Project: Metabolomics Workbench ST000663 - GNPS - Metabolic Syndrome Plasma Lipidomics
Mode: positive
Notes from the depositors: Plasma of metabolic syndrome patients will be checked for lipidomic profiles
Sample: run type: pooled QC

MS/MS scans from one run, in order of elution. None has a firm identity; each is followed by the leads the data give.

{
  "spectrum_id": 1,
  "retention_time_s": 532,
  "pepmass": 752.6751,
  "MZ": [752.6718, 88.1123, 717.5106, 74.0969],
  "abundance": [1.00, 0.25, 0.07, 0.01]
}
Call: Tentative composition C46H90NO6+. A better scan would help confirm this.

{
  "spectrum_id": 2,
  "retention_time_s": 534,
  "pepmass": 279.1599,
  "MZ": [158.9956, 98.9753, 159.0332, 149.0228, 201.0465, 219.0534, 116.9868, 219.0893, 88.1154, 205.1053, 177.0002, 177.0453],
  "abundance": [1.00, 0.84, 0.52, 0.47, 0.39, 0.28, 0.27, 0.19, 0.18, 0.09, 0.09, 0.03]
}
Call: Likely calcium adduct ion: CaC10H27N2O4+.

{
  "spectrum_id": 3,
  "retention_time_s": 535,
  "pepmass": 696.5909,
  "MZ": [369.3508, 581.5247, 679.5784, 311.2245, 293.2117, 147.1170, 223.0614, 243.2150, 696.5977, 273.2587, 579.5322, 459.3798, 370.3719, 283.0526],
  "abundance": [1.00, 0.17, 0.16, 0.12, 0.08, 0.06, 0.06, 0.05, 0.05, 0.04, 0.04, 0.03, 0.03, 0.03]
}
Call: Likely formula C45H74O4 ([M+NH4]+, ion C45H78NO4+). Likely class: Steroids and steroid derivatives. A better scan would help confirm this.
Peak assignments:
m/z 147.1170 C11H15+
m/z 273.2587 C20H33+
m/z 293.2117 C18H29O3+
m/z 311.2245 C21H29NO+•
m/z 369.3508 C27H45+
m/z 696.5977 C45H78NO4+ (precursor)
